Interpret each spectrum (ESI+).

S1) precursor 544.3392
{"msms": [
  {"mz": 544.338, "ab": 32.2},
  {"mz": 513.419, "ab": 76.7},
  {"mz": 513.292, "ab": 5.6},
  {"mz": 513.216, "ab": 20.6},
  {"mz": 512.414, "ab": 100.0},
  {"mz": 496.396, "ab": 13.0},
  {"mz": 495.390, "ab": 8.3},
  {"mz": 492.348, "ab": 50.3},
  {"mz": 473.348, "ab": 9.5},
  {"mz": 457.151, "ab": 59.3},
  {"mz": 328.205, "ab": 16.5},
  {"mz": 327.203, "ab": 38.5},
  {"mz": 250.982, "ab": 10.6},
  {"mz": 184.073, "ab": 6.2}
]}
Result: Composition C26H52NNaO7P+; not identified further. A better scan would help confirm this. Some main peaks are unassigned, so the spectrum may be mixed. RT = 1.7 min

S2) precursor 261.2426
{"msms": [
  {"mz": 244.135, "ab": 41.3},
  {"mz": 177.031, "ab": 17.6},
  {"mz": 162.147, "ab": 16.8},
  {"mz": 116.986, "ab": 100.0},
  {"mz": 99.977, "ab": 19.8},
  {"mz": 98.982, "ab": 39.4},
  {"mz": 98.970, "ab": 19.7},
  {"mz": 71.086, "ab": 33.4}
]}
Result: Best ion formula, uncertain: C15H33O3+. RT = 1.6 min

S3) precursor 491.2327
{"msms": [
  {"mz": 491.238, "ab": 8.5, "ion": "C23H41O7P2+ (precursor)"},
  {"mz": 477.307, "ab": 2.1},
  {"mz": 477.216, "ab": 35.4, "ion": "C22H39O7P2+ loss of CH2"},
  {"mz": 435.171, "ab": 100.0, "ion": "C19H33O7P2+ loss of C4H8"},
  {"mz": 417.160, "ab": 3.0},
  {"mz": 401.266, "ab": 9.4},
  {"mz": 385.292, "ab": 10.1},
  {"mz": 379.106, "ab": 13.0, "ion": "C15H25O7P2+ loss of C8H16"},
  {"mz": 363.314, "ab": 4.0},
  {"mz": 229.002, "ab": 63.8, "ion": "C5H11O6P2+"},
  {"mz": 183.040, "ab": 27.8},
  {"mz": 165.031, "ab": 14.0, "ion": "C5H10O4P+"},
  {"mz": 147.020, "ab": 4.0, "ion": "C5H8O3P+"},
  {"mz": 117.010, "ab": 2.4}
]}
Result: Best ion formula, uncertain: C23H41O7P2+. Estimated probability 0.59. RT = 1.8 min

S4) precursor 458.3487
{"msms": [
  {"mz": 458.343, "ab": 44.7, "ion": "C25H48NO6+ (precursor)"},
  {"mz": 441.321, "ab": 39.3, "ion": "C25H45O6+ loss of NH3"},
  {"mz": 402.395, "ab": 36.3},
  {"mz": 402.346, "ab": 9.6},
  {"mz": 358.368, "ab": 100.0, "ion": "C22H48NO2+ loss of C3O4"},
  {"mz": 341.091, "ab": 2.8},
  {"mz": 317.119, "ab": 3.1},
  {"mz": 315.182, "ab": 21.6, "ion": "C16H27O6+ loss of C9H21N"},
  {"mz": 314.344, "ab": 6.3, "ion": "C20H44NO+ loss of C5H4O5"},
  {"mz": 291.232, "ab": 4.6},
  {"mz": 209.119, "ab": 3.0},
  {"mz": 165.090, "ab": 5.2, "ion": "C10H13O2+"},
  {"mz": 133.084, "ab": 6.7},
  {"mz": 121.065, "ab": 5.7, "ion": "C8H9O+"}
]}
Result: Best ion formula, uncertain: C25H48NO6+. A better scan would help confirm this. Estimated probability 0.87. RT = 1.5 min

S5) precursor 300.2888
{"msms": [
  {"mz": 285.357, "ab": 4.3},
  {"mz": 285.339, "ab": 11.6},
  {"mz": 285.222, "ab": 5.8},
  {"mz": 285.147, "ab": 4.3},
  {"mz": 283.263, "ab": 43.1, "ion": "C18H35O2+ loss of NH3"},
  {"mz": 282.277, "ab": 100.0, "ion": "C18H36NO+ loss of H2O"},
  {"mz": 264.272, "ab": 16.7},
  {"mz": 252.268, "ab": 9.5, "ion": "C17H34N+ loss of CH4O2"},
  {"mz": 186.971, "ab": 4.7},
  {"mz": 173.038, "ab": 5.1},
  {"mz": 171.010, "ab": 6.7},
  {"mz": 130.938, "ab": 18.8},
  {"mz": 81.070, "ab": 6.2, "ion": "C6H9+"},
  {"mz": 55.054, "ab": 5.7, "ion": "C4H7+"}
]}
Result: C18H38NO2+; most likely C18H37NO2 as [M+H]+. No structure assigned. Estimated probability 0.82. RT = 1.8 min

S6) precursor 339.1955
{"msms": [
  {"mz": 339.195, "ab": 3.8, "ion": "C22H27O3+ (precursor)"},
  {"mz": 313.151, "ab": 6.2},
  {"mz": 205.084, "ab": 5.3},
  {"mz": 189.127, "ab": 100.0, "ion": "C13H17O+ loss of C9H10O2"},
  {"mz": 149.023, "ab": 21.0, "ion": "C8H5O3+ loss of C14H22"},
  {"mz": 133.065, "ab": 66.5, "ion": "C9H9O+"}
]}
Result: C22H27O3+; most likely C22H26O3 as [M+H]+. No structure assigned. Estimated probability 0.82. RT = 1.5 min

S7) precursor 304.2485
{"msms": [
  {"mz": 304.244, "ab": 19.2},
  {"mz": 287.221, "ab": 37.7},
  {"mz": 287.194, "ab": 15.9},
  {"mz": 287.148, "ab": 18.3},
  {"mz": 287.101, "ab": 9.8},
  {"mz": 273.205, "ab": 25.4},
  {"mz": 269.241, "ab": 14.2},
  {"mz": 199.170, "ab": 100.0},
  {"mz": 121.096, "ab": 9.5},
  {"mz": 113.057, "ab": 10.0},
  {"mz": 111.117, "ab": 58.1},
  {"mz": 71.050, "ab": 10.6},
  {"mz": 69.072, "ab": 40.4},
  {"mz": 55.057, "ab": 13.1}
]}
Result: Neutral losses: NH3 to 287.221, CH5N to 273.205. Small ions: 111.117 C8H15+, 71.050 C4H7O+. RT = 1.6 min

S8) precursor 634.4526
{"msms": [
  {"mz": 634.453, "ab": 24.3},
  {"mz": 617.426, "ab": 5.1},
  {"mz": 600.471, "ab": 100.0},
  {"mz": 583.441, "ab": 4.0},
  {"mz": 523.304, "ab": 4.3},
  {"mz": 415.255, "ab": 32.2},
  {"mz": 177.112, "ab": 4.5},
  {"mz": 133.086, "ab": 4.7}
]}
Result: Best ion formula, uncertain: C33H64NO10+. A better scan would help confirm this. Some main peaks are unassigned, so the spectrum may be mixed. RT = 1.5 min

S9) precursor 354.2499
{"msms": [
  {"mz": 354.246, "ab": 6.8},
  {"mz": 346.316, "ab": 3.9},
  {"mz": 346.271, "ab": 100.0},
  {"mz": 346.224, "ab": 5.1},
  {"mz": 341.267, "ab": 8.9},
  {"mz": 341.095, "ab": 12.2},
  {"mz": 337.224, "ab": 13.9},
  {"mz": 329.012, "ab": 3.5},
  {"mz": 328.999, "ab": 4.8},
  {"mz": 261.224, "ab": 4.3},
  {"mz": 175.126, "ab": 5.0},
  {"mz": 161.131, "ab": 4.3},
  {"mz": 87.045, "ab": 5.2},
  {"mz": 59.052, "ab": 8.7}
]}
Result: Neutral losses: NH3 to 337.224. Small ions: 87.045 C4H7O2+. RT = 1.6 min

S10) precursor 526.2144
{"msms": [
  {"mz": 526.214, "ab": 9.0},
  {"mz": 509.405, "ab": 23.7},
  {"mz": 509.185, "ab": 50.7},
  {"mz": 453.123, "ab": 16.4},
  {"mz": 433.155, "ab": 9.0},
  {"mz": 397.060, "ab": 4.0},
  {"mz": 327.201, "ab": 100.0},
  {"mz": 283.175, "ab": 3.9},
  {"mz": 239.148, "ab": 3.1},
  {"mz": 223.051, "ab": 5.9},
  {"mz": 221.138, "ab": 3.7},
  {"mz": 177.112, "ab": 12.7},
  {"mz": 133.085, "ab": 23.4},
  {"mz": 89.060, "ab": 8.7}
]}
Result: Neutral losses: NH3 to 509.185. Small ions: 89.060 C4H9O2+. RT = 2.1 min

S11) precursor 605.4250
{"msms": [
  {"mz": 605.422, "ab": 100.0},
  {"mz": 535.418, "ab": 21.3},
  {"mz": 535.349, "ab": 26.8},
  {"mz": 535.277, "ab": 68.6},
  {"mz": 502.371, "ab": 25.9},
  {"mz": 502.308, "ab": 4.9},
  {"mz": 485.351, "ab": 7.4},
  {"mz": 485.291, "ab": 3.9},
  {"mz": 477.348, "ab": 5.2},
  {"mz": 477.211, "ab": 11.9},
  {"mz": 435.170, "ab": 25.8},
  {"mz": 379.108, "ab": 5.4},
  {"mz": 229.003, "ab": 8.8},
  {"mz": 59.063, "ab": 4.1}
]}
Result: Composition C30H62NaO10+; not identified further. Another ion of the same compound would help confirm this. RT = 1.6 min

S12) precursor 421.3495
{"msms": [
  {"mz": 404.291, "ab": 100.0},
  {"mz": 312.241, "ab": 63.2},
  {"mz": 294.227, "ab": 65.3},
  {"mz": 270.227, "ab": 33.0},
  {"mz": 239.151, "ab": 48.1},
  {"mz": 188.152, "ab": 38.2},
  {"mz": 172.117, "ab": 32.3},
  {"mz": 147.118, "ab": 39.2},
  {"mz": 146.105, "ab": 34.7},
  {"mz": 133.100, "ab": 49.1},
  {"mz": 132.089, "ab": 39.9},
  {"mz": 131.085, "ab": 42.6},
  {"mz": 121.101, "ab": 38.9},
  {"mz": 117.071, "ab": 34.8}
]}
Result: Small ions: 147.118 C11H15+, 131.085 C10H11+, 121.101 C9H13+. RT = 2.1 min

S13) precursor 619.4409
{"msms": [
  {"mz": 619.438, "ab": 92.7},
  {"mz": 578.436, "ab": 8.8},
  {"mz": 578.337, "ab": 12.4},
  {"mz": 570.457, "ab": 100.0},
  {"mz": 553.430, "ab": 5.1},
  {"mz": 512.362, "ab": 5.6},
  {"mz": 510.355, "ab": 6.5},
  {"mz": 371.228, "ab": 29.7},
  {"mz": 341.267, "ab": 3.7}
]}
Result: Best ion formula, uncertain: C31H64NaO10+. Another ion of the same compound would help confirm this. RT = 1.9 min

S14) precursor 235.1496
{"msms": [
  {"mz": 235.146, "ab": 40.1, "ion": "C18H19+ (precursor)"},
  {"mz": 220.123, "ab": 100.0},
  {"mz": 219.116, "ab": 18.7, "ion": "C17H15+ loss of CH4"},
  {"mz": 218.110, "ab": 9.3},
  {"mz": 217.115, "ab": 9.3},
  {"mz": 205.113, "ab": 6.8},
  {"mz": 205.104, "ab": 33.3},
  {"mz": 203.081, "ab": 9.0},
  {"mz": 179.108, "ab": 19.8},
  {"mz": 101.059, "ab": 4.8},
  {"mz": 57.076, "ab": 12.6},
  {"mz": 57.070, "ab": 13.5, "ion": "C4H9+ loss of C14H10"}
]}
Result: Best ion formula, uncertain: C18H19+. Possibly formed in the source. Estimated probability 0.72. RT = 1.8 min

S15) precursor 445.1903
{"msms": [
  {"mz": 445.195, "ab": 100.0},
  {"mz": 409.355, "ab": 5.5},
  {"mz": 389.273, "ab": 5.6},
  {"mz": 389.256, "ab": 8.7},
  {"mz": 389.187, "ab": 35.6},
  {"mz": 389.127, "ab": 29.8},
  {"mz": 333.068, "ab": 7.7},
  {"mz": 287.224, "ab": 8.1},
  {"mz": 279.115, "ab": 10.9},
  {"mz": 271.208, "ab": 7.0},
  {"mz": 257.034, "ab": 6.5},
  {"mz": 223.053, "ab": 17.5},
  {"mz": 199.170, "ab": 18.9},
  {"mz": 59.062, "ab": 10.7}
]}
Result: Neutral losses: C4H8 to 389.127. Ranked ion formulas (unconfirmed): C22H29N4O4S+ 0.15. RT = 1.6 min

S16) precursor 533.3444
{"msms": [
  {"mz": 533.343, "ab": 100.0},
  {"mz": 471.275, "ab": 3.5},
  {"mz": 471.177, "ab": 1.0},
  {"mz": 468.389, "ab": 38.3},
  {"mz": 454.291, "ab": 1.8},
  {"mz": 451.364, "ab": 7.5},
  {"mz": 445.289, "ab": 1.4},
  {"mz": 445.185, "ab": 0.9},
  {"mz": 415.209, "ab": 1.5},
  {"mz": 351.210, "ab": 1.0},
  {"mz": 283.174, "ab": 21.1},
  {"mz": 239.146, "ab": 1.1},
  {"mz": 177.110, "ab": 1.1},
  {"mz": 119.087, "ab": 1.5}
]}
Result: Best ion formula, uncertain: C26H54KO8+. Another ion of the same compound would help confirm this. RT = 1.6 min

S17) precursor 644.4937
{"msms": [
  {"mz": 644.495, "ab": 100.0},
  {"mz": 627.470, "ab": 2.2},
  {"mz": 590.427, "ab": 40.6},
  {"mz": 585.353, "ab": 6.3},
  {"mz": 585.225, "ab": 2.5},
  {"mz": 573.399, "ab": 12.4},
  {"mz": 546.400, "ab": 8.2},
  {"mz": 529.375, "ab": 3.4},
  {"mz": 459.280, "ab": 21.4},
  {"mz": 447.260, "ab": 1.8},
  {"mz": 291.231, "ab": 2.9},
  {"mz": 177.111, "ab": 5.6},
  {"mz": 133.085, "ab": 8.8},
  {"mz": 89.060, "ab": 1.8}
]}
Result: Best ion formula, uncertain: C32H70NO11+. RT = 1.4 min

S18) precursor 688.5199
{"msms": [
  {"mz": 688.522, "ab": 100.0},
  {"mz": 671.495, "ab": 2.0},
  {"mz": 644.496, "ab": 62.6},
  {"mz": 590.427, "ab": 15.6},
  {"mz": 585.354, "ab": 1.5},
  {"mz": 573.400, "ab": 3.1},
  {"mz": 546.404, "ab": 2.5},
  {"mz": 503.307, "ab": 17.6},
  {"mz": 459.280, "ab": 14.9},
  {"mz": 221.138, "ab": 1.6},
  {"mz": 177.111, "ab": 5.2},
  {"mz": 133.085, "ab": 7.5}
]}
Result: Best ion formula, uncertain: C34H74NO12+. A better scan would help confirm this. RT = 1.4 min

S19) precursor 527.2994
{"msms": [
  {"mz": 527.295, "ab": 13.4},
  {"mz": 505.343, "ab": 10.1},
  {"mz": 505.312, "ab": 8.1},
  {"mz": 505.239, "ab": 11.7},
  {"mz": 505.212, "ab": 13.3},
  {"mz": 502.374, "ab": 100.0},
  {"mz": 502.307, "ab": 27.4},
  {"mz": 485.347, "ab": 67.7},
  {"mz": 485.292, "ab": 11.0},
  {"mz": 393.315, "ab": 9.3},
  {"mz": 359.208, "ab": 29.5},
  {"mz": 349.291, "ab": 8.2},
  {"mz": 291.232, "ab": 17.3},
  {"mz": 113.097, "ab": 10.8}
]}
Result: Best ion formula, uncertain: C27H45NO7P+. What was isolated is the M+1 isotope of that ion. RT = 1.4 min

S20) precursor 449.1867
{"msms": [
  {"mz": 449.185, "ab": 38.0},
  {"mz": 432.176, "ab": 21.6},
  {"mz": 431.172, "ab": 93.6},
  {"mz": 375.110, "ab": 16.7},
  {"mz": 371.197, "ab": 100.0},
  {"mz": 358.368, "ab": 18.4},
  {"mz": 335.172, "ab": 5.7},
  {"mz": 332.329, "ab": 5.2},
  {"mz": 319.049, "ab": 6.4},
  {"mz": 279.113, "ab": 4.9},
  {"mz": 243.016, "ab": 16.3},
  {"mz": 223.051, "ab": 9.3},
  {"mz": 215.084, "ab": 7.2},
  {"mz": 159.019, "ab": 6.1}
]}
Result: Best ion formula, uncertain: C27H30O4P+. Possibly formed in the source. RT = 1.3 min

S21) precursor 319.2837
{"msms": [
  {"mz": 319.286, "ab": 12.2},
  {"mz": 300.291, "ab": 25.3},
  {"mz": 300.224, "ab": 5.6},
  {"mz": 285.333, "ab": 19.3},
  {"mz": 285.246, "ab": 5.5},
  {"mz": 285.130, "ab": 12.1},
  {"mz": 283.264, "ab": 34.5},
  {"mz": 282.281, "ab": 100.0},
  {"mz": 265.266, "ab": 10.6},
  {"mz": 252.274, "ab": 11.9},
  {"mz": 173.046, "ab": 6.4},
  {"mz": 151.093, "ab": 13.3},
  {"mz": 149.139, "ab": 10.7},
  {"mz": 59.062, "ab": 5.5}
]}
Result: Neutral losses: 2 H2O to 283.264. Small ions: 59.062 C2H7N2+. RT = 1.8 min

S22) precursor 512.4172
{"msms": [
  {"mz": 512.416, "ab": 100.0, "ion": "C26H58NO8+ (precursor)"},
  {"mz": 496.342, "ab": 64.1},
  {"mz": 495.387, "ab": 9.5, "ion": "C26H55O8+ loss of NH3"},
  {"mz": 478.328, "ab": 8.6},
  {"mz": 426.357, "ab": 1.4},
  {"mz": 327.202, "ab": 51.1, "ion": "C14H31O8+ loss of C12H27N"},
  {"mz": 313.273, "ab": 1.3},
  {"mz": 283.175, "ab": 1.9},
  {"mz": 239.148, "ab": 1.5},
  {"mz": 221.138, "ab": 1.9},
  {"mz": 184.073, "ab": 17.9},
  {"mz": 177.111, "ab": 7.0, "ion": "C8H17O4+"},
  {"mz": 133.085, "ab": 13.7, "ion": "C6H13O3+"},
  {"mz": 89.060, "ab": 5.5, "ion": "C4H9O2+"}
]}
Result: C26H58NO8+; most likely C26H54O8 as [M+NH4]+. No structure assigned. Likely class: Organooxygen compounds. Estimated probability 0.98. RT = 1.5 min.
Candidates for C26H54O8 [M+NH4]+, with the chance of each: Dodecylheptaglycol, CCCCCCCCCCCCOCCOCCOCCOCCOCCOCCOCCO (0.24); CCCCCCCCCCC(C)OCCOCCOCCOCCOCCOCCOCCO (in silico) (0.04); CCCCCCCC(CCCC)OCCOCCOCCOCCOCCOCCOCCO (0.04); something else (0.68)

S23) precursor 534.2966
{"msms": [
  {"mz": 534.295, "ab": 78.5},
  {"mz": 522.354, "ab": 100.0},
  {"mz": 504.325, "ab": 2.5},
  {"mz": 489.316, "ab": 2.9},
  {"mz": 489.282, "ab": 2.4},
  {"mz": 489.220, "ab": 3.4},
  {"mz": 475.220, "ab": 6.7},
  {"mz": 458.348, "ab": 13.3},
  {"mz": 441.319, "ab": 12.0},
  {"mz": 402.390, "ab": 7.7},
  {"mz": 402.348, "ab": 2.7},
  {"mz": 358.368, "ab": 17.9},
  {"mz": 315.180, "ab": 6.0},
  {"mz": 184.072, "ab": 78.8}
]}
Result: Best ion formula, uncertain: C24H50KNO7P+. RT = 1.5 min

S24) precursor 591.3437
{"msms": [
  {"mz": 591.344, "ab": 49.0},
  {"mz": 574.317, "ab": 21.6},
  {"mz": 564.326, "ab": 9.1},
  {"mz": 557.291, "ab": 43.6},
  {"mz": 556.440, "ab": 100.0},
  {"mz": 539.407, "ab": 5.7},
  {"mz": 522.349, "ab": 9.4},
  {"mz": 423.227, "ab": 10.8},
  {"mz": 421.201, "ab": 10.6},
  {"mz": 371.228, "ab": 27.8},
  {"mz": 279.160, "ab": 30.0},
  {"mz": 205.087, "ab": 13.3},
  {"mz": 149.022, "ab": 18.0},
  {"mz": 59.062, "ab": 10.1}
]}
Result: Neutral losses: NH3 to 574.317. RT = 1.7 min

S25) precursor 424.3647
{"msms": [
  {"mz": 424.363, "ab": 73.4, "ion": "C22H50NO6+ (precursor)"},
  {"mz": 407.337, "ab": 46.1, "ion": "C22H47O6+ loss of NH3"},
  {"mz": 407.256, "ab": 2.1},
  {"mz": 367.194, "ab": 10.6},
  {"mz": 239.148, "ab": 100.0, "ion": "C10H23O6+ loss of C12H27N"},
  {"mz": 195.122, "ab": 2.9},
  {"mz": 177.111, "ab": 7.1},
  {"mz": 151.096, "ab": 2.9},
  {"mz": 149.024, "ab": 2.1},
  {"mz": 133.085, "ab": 23.7},
  {"mz": 89.060, "ab": 11.0}
]}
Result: [M+NH4]+ of C22H46O6; probably Laureth-5, CCCCCCCCCCCCOCCOCCOCCOCCOCCO or a near isomer. Likely class: Organooxygen compounds. Estimated probability 0.78. RT = 1.7 min.
Candidates for C22H46O6 [M+NH4]+, with the chance of each: Laureth-5, CCCCCCCCCCCCOCCOCCOCCOCCOCCO (0.78); CCCCCCCCCCC(C)OCCOCCOCCOCCOCCO (0.04); something else (0.18)

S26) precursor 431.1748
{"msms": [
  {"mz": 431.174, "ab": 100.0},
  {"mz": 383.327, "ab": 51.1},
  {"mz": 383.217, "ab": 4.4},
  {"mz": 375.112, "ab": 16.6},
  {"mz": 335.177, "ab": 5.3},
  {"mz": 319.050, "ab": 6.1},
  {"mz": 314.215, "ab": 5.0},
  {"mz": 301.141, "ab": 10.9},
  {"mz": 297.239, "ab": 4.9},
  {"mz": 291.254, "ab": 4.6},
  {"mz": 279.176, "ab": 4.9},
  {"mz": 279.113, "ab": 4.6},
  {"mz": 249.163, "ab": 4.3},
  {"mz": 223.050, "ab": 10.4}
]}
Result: Neutral losses: C4H8 to 375.112. RT = 1.3 min

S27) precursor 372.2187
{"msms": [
  {"mz": 361.376, "ab": 4.0},
  {"mz": 361.178, "ab": 42.3},
  {"mz": 355.194, "ab": 12.6},
  {"mz": 339.250, "ab": 3.8},
  {"mz": 337.281, "ab": 3.6},
  {"mz": 323.254, "ab": 5.4},
  {"mz": 313.148, "ab": 4.8},
  {"mz": 309.185, "ab": 6.5, "ion": "C21H25O2+ loss of CH5NO2"},
  {"mz": 205.120, "ab": 19.3},
  {"mz": 189.126, "ab": 72.1, "ion": "C13H17O+ loss of C9H13NO3"},
  {"mz": 159.116, "ab": 100.0, "ion": "C12H15+"},
  {"mz": 144.093, "ab": 6.6},
  {"mz": 133.064, "ab": 50.2, "ion": "C9H9O+"},
  {"mz": 131.084, "ab": 3.8}
]}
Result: C22H30NO4+; most likely C22H26O4 as [M+NH4]+. No structure assigned. Estimated probability 0.78. RT = 1.5 min

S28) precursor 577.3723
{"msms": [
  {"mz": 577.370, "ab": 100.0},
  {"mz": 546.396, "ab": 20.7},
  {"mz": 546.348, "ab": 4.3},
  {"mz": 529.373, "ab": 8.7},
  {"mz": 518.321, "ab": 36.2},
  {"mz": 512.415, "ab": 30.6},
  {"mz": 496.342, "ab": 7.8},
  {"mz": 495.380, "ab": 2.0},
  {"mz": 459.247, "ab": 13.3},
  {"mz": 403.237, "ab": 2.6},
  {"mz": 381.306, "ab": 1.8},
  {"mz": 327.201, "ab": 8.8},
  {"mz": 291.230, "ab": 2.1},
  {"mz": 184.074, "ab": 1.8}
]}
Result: Composition C28H58KO9+; not identified further. Another ion of the same compound would help confirm this. RT = 1.6 min

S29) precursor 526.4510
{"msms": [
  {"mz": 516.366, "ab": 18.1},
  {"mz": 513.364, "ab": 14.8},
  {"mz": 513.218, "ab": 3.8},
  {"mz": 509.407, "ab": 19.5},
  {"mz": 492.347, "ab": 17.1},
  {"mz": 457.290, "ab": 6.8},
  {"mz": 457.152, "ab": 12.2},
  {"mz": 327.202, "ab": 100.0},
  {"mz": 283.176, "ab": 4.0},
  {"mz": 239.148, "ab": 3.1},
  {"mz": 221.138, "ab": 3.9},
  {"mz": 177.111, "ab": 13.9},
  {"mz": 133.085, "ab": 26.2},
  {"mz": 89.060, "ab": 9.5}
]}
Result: Small ions: 89.060 C4H9O2+. Ranked ion formulas (unconfirmed): C31H60NO5+ 0.17. RT = 1.9 min

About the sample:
Species: Mus musculus
This injection: material: retinal tissue; method: QTOF positive mode; sex: male; time: 1 year old; genotype: ABCA1/ABCG1 double knockout, RPE specific (Tyrosinase Cre)
Title: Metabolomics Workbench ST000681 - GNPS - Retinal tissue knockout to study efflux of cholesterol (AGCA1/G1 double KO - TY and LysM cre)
